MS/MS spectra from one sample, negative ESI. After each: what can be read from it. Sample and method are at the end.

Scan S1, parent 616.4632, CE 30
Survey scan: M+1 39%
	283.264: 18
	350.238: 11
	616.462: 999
Likely formula C34H67NO6S ([M-H]-, ion C34H66NO6S-). Likely class: Fatty Acyls. This scan alone may not settle the call. It comes off at 429 s.
Possible structures for C34H67NO6S [M-H]- (probability): Flavocristamide A, CC(C)CCCCCCCCCC=CC(O)C(CS(=O)(=O)O)NC(=O)CC(O)CCCCCCCCCCCC(C)C, p=35%; CCCCCCCCCCCCC=CC(O)C(CS(=O)(=O)O)NC(=O)C(O)CCCCCCCCCCCCCCC, p=5%; something else, p=60%
Peaks: 283.264 C18H35O2-; 350.238 C17H36NO4S-; 616.462 precursor

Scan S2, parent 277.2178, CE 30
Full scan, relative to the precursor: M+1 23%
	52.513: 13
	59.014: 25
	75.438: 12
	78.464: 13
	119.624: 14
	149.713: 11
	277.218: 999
Composition C18H29O2-; not identified further. This scan alone may not settle the call. It comes off at 430 s.

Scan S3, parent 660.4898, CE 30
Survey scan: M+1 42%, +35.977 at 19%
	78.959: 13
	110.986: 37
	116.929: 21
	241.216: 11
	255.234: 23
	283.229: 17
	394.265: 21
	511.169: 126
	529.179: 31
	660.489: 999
Ion formula probably C36H70NO7S-. Another ion of the same compound would help confirm this. It comes off at 431 s.

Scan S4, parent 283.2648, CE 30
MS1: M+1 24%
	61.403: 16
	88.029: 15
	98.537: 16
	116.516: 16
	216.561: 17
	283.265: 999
Composition C18H35O2-; not identified further. This scan alone may not settle the call. It comes off at 431 s.

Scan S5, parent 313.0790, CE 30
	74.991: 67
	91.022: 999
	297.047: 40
Tentative formulas, best first: C14H18ClN2O2S- 0.40. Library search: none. It comes off at 432 s.

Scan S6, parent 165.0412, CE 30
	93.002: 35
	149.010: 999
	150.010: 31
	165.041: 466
Tentative formulas, best first: C6H13OS2- 0.41. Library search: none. It comes off at 434 s.

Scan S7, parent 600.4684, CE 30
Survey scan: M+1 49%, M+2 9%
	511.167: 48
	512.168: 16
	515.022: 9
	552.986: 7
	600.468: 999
Ion formula probably C34H66NO5S-. Another ion of the same compound would help confirm this. It comes off at 434 s.

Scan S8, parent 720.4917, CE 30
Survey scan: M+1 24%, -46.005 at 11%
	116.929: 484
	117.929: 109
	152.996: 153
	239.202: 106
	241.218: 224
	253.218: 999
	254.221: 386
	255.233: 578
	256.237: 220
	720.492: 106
Composition C38H72O10P-; not identified further. Likely class: Glycerophospholipids. The selected precursor is its M+1 isotope peak. It comes off at 434 s.

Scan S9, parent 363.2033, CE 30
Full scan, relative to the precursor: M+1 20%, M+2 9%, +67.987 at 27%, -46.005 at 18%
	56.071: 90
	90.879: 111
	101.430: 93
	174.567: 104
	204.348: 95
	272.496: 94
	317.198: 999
Composition C17H31O8-; not identified further. It comes off at 435 s.
Peaks: 317.198 C16H29O6- (loss of CH2O2)

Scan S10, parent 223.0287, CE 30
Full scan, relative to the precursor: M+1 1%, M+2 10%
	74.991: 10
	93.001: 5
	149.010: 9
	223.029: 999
Ion formula probably C7H11O6S-. This scan alone may not settle the call. It comes off at 435 s.
Peaks: 74.991 C2H3OS-; 93.001 C2H5O2S-; 149.010 C4H5O6- (loss of C3H6S); 223.029 precursor

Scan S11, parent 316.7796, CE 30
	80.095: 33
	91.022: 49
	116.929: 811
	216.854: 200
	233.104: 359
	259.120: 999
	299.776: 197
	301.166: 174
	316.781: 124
Likely inorganic or metal-containing ion. This scan alone may not settle the call. The spectrum may be mixed. It comes off at 435 s.

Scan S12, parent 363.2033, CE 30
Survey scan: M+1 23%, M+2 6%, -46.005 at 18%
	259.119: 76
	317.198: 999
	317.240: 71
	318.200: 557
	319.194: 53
Composition C17H31O8-; not identified further. This scan alone may not settle the call. It comes off at 436 s.
Peaks: 259.119 C12H19O6-; 317.198 C16H29O6- (loss of CH2O2)

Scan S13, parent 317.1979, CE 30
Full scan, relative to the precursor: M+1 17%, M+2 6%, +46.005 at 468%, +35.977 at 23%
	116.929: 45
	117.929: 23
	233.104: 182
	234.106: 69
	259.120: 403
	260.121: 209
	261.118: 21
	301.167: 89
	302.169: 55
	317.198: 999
Ion formula probably C16H29O6-. Another ion of the same compound would help confirm this. It comes off at 437 s.
Peaks: 233.104 C10H17O6- (loss of C6H12); 259.120 C12H19O6- (loss of C4H10); 301.167 C15H25O6- (loss of CH4); 317.198 precursor

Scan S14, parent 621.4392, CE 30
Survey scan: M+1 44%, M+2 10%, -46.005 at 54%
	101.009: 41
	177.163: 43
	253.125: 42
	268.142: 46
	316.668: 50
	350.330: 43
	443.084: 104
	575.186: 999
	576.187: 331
Ion formula probably C36H61O8-. Much of the strong signal is not assigned to this ion. It comes off at 438 s.

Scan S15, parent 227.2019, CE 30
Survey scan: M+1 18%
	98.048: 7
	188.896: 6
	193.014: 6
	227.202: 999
Ion formula probably C14H27O2-. It comes off at 438 s.

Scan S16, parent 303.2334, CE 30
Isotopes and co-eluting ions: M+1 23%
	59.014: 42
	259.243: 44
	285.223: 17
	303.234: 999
Likely formula C20H32O2 ([M-H]-, ion C20H31O2-). Likely class: Fatty Acyls. It comes off at 442 s.
Peaks: 59.014 C2H3O2-; 259.243 C19H31- (loss of CO2); 285.223 C20H29O- (loss of H2O); 303.234 precursor

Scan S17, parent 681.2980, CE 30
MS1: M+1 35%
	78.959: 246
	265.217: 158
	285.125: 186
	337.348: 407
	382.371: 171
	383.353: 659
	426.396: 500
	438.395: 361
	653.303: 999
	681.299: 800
Neutral losses: CO to 653.303. No confident formula. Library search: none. It comes off at 444 s.

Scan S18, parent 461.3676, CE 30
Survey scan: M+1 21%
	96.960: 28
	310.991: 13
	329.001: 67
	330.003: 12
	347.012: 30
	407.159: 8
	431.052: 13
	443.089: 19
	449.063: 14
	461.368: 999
Ion formula probably C26H53O4S-. It comes off at 446 s.

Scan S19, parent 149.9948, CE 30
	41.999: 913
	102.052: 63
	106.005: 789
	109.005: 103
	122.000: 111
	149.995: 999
Likely formula C5HN3O3 ([M-H]-, ion C5N3O3-). It comes off at 446 s.

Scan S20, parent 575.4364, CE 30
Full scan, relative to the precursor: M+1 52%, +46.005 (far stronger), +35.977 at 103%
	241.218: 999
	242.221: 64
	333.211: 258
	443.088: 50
Ion formula probably C35H59O6-. Another ion of the same compound would help confirm this. It comes off at 446 s.
Peaks: 241.218 C15H29O2-

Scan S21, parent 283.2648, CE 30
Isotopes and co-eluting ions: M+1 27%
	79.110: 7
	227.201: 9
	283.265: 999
Composition C18H35O2-; not identified further. This scan alone may not settle the call. It comes off at 448 s.

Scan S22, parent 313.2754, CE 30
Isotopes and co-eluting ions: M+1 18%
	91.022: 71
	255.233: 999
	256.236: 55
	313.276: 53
A weak lead: FA 19:0;O, C19H38O3, [M-H]-. It comes off at 448 s.
Peaks: 255.233 C16H31O2- (loss of C3H6O); 313.276 precursor

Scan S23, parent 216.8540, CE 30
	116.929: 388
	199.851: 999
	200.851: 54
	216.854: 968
Likely inorganic or metal-containing ion. It comes off at 448 s.

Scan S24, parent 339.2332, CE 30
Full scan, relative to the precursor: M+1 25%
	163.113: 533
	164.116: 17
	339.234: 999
Likely 2,2`-Methylenebis(6-tert-butyl-p-cresol), Cc1cc(Cc2cc(C)cc(C(C)(C)C)c2O)c(O)c(C(C)(C)C)c1 (C23H32O2, [M-H]-). Likely class: Benzene and substituted derivatives. It comes off at 449 s.
Possible structures for C23H32O2 [M-H]- (probability): 2,2`-Methylenebis(6-tert-butyl-p-cresol), Cc1cc(Cc2cc(C)cc(C(C)(C)C)c2O)c(O)c(C(C)(C)C)c1, p=88%; something else, p=12%
Peaks: 163.113 C11H15O- (piece *c1cc(C)cc(C(C)(C)C)c1O); 339.234 precursor

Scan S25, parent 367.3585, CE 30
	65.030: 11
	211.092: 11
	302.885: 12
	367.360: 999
Ion formula probably C24H47O2-. The spectrum may be mixed. It comes off at 449 s.

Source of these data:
Source: Thermus thermophilus
Instrument: Thermo Orbitrap Exploris 120
Group: thermophile
Strain: isolate AR1
Material: sterilized milk culture
Treatment: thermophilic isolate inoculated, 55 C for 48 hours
Method: negative ion mode
Sample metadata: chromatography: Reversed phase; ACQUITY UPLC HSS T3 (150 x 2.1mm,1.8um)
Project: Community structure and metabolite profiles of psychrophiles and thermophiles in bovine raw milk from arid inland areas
